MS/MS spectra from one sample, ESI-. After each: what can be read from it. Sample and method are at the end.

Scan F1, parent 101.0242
strong (>30%): 59.014 [C2H3O2- (loss of C2H2O)]
medium (5-30%): 75.009 [C2H3O3- (loss of C2H2)] 73.082 52.935
Call: Tentative composition C4H5O3-. tR 398 s. Energy setting: 35.

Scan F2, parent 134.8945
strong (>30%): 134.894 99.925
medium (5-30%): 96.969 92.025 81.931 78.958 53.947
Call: Reads as inorganic or metal-containing ion. The spectrum may be mixed. tR 397 s. Energy setting: 35.

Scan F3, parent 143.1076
strong (>30%): 59.014 [C2H3O2- (loss of C6H12)]
medium (5-30%): 143.107 [precursor]
weak (<5%): 80.916
Call: Ion C8H15O2-, likely [M-H]- of C8H16O2; structure open. tR 397 s. Energy setting: 35.
Candidates for C8H16O2 [M-H]-, with the chance of each: octanoate, CCCCCCCC(=O)O, p=0.09; Hexyl acetate, CCCCCCOC(C)=O, p=0.06; 3,3-dimethylhexanoic acid, CCCC(C)(C)CC(=O)O, p=0.03; oct-4-ene-1,2-diol, CCCC=CCC(O)CO, p=0.03; 3,5-dimethylhexanoic acid, CC(C)CC(C)CC(=O)O, p=0.03; not listed, p=0.76

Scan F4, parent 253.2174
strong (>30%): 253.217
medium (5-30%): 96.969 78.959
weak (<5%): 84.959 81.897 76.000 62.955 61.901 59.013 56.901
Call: Tentative composition C16H29O2-. tR 397 s. Energy setting: 35.

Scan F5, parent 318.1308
strong (>30%): 265.090 189.088 [C7H13N2O4-] 163.995 150.105 [C10H14O-•] 149.998 128.035 [C5H6NO3-] 113.979 96.969 84.118 64.923
Call: Ion C12H20N3O7-, likely [M-H]- of C12H21N3O7; structure open. Class: Carboxylic acids and derivatives. A better scan would help confirm this. tR 398 s. Energy setting: 35.
Candidates for C12H21N3O7 [M-H]-, with the chance of each: gamma-glutamyl-meso-diaminopimelic acid, NC(CCCC(NC(=O)CCC(N)C(=O)O)C(=O)O)C(=O)O, p=0.42; NC(CCCC(N)C(=O)NC(CCC(=O)O)C(=O)O)C(=O)O (in silico), p=0.05; not listed, p=0.53

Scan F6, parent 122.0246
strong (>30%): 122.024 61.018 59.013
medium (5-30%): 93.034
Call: The ion is C6H4NO2-. A better scan would help confirm this. tR 398 s. Energy setting: 35.

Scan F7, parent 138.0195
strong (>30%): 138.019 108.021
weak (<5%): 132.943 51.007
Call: Ion C6H4NO3-, likely [M-H]- of C6H5NO3; structure open. tR 398 s. Energy setting: 35.

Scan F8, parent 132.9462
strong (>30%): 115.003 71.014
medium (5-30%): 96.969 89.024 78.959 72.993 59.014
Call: Unknown. The spectrum may be mixed. tR 397 s. Energy setting: 35.

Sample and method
Sample origin: Vibrio cholerae
Acquired on: Thermo Fusion Orbitrap
Method: hilic neg
Strain: N16961 background
Material: bacterial cells
Sample: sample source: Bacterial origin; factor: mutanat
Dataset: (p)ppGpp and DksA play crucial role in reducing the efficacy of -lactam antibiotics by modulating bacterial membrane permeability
